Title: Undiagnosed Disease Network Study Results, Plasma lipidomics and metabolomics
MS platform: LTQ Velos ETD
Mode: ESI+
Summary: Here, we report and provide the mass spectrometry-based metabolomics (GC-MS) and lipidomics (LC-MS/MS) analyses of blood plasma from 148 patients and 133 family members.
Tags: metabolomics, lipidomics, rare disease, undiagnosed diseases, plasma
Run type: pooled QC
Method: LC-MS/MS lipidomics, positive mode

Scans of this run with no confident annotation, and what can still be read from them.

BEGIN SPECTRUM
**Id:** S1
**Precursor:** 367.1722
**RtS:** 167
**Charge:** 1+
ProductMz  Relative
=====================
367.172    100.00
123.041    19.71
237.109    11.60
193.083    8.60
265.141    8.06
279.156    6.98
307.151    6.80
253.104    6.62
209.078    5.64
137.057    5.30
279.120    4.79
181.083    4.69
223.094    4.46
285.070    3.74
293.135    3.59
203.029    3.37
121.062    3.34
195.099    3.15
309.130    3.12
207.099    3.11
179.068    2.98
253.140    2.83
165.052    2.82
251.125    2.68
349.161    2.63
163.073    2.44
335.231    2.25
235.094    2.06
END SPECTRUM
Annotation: Ion C17H28NaO7+, likely [M+Na]+ of C17H28O7; structure open. Confidence 0.84.
Assigned peaks: 367.172 C17H28NaO7+ (precursor); 349.161 C17H26NaO6+ (H2O lost); 309.130 C14H22NaO6+ (C3H6O lost); 307.151 C15H24NaO5+ (C2H4O2 lost); 293.135 C14H22NaO5+ (C3H6O2 lost); 279.156 C14H24NaO4+ (C3H4O3 lost); 279.120 C13H20NaO5+ (C4H8O2 lost); 265.141 C13H22NaO4+; 253.140 C12H22NaO4+; 253.104 C11H18NaO5+; 251.125 C12H20NaO4+; 237.109 C11H18NaO4+; 235.094 C11H16NaO4+; 223.094 C10H16NaO4+; 209.078 C9H14NaO4+; 207.099 C10H16NaO3+; 195.099 C9H16NaO3+; 193.083 C9H14NaO3+; 181.083 C8H14NaO3+; 179.068 C8H12NaO3+; 165.052 C7H10NaO3+; 163.073 C8H12NaO2+; 137.057 C6H10NaO2+; 123.041 C5H8NaO2+; 121.062 C6H10NaO+

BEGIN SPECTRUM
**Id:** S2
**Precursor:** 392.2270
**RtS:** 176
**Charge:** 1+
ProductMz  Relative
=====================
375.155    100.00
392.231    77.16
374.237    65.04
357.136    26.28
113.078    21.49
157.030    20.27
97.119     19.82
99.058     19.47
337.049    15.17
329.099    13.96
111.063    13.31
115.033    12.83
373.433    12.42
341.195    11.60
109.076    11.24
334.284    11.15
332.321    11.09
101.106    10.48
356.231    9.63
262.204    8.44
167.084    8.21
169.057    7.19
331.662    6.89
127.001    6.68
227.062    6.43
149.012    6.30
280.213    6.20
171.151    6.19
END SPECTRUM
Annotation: Tentative composition C19H30N5O4+. A better scan would help confirm this. Much of the strong signal is not assigned to this ion.

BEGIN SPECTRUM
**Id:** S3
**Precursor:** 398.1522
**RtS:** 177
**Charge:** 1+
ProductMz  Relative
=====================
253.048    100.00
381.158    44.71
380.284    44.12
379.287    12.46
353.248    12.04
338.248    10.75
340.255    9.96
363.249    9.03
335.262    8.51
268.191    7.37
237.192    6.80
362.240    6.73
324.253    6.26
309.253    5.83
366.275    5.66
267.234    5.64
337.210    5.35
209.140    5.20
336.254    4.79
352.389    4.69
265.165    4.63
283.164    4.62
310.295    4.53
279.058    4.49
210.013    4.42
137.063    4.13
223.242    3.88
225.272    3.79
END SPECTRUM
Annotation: The ion is C21H24N3O3S+. A better scan would help confirm this.

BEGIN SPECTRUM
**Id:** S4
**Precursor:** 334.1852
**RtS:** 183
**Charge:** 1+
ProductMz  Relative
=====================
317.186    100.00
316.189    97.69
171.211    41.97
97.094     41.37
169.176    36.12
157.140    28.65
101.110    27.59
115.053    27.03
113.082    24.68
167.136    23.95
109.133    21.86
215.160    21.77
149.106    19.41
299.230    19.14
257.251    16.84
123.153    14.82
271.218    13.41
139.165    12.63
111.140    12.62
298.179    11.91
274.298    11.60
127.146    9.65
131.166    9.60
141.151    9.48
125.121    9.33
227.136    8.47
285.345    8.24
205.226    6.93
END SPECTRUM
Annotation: The ion is C15H28NO7+. A better scan would help confirm this.

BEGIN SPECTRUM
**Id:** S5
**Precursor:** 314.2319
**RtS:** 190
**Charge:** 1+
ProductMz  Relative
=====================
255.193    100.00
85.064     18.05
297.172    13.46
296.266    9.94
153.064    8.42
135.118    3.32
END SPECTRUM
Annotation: Tentative composition C17H32NO4+. A better scan would help confirm this.

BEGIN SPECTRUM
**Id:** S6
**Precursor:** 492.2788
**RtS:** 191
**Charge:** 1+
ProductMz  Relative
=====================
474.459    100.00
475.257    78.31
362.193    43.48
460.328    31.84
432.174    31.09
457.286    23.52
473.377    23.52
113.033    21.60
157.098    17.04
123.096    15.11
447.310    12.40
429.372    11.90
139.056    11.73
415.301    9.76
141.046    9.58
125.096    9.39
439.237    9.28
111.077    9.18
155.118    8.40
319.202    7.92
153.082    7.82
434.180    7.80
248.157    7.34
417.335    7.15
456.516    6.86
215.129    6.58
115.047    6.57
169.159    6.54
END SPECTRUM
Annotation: The ion is C23H42NO10+. A better scan would help confirm this.

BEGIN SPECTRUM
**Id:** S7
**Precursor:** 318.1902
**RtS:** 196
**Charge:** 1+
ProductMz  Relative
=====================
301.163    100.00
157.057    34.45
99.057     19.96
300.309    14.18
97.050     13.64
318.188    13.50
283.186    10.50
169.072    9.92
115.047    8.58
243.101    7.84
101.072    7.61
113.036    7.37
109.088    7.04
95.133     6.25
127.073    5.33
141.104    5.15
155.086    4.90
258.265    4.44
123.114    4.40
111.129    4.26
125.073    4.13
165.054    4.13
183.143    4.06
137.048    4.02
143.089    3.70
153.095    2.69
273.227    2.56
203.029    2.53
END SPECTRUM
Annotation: Ion C15H28NO6+, likely [M+NH4]+ of C15H24O6; structure open. A better scan would help confirm this. Confidence 0.84.
Candidates for C15H24O6 [M+NH4]+, with the chance of each: CC=COC1C(C2COC(C)(C)O2)OC2OC(C)(C)OC21, p=10%; other, p=90%
Assigned peaks: 318.188 C15H28NO6+ (precursor); 301.163 C15H25O6+ (NH3 lost); 165.054 C9H9O3+; 155.086 C12H11+

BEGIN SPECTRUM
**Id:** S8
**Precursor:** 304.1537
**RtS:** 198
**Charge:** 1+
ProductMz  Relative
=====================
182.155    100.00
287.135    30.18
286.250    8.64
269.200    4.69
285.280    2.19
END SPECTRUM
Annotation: Tentative composition C17H22NO4+. A better scan would help confirm this.

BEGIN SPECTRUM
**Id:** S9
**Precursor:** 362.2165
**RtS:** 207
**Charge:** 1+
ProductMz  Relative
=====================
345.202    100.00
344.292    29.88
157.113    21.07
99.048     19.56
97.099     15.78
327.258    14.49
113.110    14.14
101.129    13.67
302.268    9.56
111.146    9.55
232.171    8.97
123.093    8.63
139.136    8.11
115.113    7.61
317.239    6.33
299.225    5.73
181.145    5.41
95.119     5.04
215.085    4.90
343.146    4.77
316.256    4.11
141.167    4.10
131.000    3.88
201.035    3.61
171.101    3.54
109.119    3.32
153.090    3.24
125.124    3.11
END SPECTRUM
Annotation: The ion is C17H32NO7+. A better scan would help confirm this. Much of the strong signal is not assigned to this ion.

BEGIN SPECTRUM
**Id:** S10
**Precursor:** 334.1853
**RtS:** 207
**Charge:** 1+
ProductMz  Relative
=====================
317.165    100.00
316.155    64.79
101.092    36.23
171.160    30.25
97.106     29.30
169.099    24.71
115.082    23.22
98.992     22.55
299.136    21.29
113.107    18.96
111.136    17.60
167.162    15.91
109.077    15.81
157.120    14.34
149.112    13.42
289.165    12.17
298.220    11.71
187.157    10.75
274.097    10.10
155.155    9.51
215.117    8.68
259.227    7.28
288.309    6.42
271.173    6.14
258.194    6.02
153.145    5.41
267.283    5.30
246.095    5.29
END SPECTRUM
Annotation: The ion is C15H28NO7+. A better scan would help confirm this. Much of the strong signal is not assigned to this ion.

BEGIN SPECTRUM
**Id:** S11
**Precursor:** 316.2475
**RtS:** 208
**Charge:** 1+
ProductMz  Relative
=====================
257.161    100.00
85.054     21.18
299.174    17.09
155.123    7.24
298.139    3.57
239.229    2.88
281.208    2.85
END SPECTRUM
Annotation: The ion is C17H34NO4+. A better scan would help confirm this.

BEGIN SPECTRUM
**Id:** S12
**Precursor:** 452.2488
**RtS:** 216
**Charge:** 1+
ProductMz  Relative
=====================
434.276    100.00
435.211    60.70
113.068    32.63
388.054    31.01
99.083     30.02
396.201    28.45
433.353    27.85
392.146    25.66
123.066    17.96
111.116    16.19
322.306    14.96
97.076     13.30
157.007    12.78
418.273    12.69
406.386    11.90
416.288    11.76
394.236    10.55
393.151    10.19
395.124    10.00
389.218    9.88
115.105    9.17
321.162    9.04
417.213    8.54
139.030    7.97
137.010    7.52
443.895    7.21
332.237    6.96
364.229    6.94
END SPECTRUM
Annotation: Small ions: 123.066 C5H7N4+, 97.076 C5H9N2+.

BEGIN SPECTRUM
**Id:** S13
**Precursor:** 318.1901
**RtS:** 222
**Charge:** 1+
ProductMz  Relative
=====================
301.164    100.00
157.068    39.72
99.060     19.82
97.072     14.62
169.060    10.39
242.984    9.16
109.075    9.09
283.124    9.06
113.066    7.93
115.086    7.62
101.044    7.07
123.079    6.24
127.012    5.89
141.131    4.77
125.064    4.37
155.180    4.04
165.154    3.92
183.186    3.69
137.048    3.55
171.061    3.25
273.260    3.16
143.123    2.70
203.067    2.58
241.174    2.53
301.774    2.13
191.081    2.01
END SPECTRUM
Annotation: Tentative composition C15H28NO6+. A better scan would help confirm this. Confidence 0.82.
Assigned peaks: 301.164 C15H25O6+ (NH3 lost); 123.079 C8H11O+

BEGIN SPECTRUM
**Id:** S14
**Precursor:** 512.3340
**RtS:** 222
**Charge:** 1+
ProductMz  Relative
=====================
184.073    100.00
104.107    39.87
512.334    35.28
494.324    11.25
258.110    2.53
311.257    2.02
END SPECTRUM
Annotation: Tentatively the lipid LPC 16:0;O (C24H50NO8P, [M+H]+). Confidence 0.99.
Assigned peaks: 512.334 C24H51NO8P+ (precursor); 494.324 C24H49NO7P+ (H2O lost); 184.073 C5H15NO4P+; 104.107 C5H14NO+

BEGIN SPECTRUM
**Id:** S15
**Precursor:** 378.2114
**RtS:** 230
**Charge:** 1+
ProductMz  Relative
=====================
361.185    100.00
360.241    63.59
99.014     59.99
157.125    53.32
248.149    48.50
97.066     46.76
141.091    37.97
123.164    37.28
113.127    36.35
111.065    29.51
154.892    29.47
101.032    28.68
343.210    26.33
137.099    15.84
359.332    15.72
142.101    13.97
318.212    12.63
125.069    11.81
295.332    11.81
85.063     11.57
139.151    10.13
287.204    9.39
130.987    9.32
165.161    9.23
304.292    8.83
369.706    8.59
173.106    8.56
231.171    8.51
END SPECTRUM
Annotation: Neutral losses: NH3 to 361.185. Small ions: 141.091 C8H13O2+.

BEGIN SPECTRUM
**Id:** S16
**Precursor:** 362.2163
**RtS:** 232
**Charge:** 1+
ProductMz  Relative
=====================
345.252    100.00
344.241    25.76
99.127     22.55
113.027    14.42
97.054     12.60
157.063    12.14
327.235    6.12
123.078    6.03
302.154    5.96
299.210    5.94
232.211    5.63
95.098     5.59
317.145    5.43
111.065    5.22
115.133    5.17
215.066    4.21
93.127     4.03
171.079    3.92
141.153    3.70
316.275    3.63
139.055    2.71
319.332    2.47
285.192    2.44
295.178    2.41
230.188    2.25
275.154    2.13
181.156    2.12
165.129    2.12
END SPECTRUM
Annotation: The ion is C17H32NO7+. A better scan would help confirm this. Much of the strong signal is not assigned to this ion.

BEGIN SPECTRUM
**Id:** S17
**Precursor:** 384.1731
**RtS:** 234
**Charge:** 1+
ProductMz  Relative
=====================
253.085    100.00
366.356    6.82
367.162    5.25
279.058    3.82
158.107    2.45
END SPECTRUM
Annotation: Tentatively Quetiapine, OCCOCCN1CCN(C2=Nc3ccccc3Sc3ccccc32)CC1 (C21H25N3O2S, [M+H]+). Confidence 0.62.
Candidates for C21H25N3O2S [M+H]+, with the chance of each: Quetiapine, OCCOCCN1CCN(C2=Nc3ccccc3Sc3ccccc32)CC1, p=62%; other, p=38%
Assigned peaks: 253.085 C14H11N3O2+•

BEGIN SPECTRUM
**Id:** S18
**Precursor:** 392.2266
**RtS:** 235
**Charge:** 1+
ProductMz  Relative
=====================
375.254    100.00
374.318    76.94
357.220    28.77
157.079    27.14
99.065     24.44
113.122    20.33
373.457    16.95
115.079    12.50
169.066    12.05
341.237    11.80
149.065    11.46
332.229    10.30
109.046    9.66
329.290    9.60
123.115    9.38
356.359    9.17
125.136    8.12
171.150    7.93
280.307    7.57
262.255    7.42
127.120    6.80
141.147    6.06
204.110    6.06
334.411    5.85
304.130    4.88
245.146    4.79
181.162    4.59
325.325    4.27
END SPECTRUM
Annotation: Tentative composition C18H34NO8+. A better scan would help confirm this. Much of the strong signal is not assigned to this ion.

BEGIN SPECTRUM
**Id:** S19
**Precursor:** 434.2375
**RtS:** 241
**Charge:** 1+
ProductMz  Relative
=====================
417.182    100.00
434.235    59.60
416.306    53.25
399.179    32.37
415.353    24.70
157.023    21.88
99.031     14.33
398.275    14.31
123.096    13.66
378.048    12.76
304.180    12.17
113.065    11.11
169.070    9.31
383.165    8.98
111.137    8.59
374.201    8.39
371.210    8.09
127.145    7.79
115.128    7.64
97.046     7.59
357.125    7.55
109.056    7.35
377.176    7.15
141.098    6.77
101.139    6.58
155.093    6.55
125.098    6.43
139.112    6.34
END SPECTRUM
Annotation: Tentative composition C20H36NO9+. A better scan would help confirm this.
